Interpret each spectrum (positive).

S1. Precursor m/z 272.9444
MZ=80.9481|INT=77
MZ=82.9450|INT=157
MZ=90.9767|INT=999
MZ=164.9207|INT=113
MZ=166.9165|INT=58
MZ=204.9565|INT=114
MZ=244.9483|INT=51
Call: Likely inorganic or metal-containing ion. Eluted at 0.3 min.

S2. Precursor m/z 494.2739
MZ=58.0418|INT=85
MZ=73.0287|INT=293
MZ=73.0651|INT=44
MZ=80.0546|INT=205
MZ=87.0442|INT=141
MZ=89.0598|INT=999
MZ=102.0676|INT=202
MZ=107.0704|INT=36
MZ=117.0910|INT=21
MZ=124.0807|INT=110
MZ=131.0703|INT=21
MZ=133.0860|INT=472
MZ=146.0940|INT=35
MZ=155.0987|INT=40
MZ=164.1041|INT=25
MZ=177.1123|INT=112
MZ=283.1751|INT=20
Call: Small ions: 133.0860 C6H13O3+, 89.0598 C4H9O2+, 87.0442 C4H7O2+, 73.0287 C3H5O2+. Ranked ion formulas (unconfirmed): C26H40NO8+ 0.22. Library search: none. Eluted at 3.6 min.

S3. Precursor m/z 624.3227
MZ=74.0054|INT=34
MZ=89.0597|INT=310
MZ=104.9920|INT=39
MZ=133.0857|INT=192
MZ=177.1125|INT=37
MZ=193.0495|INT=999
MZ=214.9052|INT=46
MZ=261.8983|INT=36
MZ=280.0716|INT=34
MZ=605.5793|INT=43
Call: Small ions: 133.0857 C6H13O3+, 89.0597 C4H9O2+. Formula: undetermined. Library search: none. Eluted at 4.0 min.

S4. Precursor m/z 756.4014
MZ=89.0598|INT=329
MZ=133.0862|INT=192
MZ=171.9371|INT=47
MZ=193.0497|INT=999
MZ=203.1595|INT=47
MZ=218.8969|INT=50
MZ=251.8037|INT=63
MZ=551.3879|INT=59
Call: Small ions: 133.0862 C6H13O3+, 89.0598 C4H9O2+. Formula: undetermined. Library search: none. Eluted at 4.2 min.

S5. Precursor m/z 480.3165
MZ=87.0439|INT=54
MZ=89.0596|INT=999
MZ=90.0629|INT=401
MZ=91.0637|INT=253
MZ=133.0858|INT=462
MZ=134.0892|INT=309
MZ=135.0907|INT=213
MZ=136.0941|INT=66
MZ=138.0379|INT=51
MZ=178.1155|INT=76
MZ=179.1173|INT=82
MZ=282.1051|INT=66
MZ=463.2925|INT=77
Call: Small ions: 133.0858 C6H13O3+, 89.0596 C4H9O2+, 87.0439 C4H7O2+. Formula: undetermined. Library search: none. Eluted at 2.8 min.

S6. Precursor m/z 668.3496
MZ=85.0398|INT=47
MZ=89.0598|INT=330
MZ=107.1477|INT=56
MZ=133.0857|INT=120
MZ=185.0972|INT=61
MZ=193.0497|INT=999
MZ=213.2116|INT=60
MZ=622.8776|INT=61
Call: Small ions: 133.0857 C6H13O3+, 89.0598 C4H9O2+. Formula: undetermined. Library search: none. Eluted at 4.1 min.

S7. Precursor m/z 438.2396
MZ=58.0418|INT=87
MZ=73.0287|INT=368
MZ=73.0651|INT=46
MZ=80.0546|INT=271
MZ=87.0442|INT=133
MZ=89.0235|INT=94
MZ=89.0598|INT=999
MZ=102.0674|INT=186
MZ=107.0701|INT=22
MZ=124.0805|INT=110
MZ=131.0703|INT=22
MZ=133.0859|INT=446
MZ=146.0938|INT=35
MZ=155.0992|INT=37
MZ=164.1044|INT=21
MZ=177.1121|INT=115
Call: Ion C25H32N3O4+, likely [M+H]+ of C25H31N3O4; structure open. This scan alone may not settle the call. Eluted at 3.9 min.
Possible structures for C25H31N3O4 [M+H]+ (probability): Dicoumaroyl Spermidine, O=C(C=Cc1ccc(O)cc1)NCCCCNCCCNC(=O)C=Cc1ccc(O)cc1, p=0.38 | O=C1CC(c2ccc(O)cc2)NCCCN(C(=O)C=Cc2ccc(O)cc2)CCCCN1, p=0.06 | none of these, p=0.56
Peaks: 89.0235 = C3H5O3+ | 87.0442 = C4H7O2+ | 73.0651 = C4H9O+ | 73.0287 = C3H5O2+

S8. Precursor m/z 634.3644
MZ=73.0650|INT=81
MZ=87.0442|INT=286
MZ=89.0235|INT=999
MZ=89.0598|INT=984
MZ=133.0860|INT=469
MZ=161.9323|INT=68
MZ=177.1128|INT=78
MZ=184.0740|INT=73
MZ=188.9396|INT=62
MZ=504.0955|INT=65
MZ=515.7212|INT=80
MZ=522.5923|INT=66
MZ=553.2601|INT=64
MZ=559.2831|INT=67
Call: Small ions: 133.0860 C6H13O3+, 89.0598 C4H9O2+, 89.0235 C3H5O3+, 87.0442 C4H7O2+, 73.0650 C4H9O+. Formula: undetermined. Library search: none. Eluted at 3.6 min.

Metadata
Source given for the study: environmental samples
MS platform: Q Exactive
Study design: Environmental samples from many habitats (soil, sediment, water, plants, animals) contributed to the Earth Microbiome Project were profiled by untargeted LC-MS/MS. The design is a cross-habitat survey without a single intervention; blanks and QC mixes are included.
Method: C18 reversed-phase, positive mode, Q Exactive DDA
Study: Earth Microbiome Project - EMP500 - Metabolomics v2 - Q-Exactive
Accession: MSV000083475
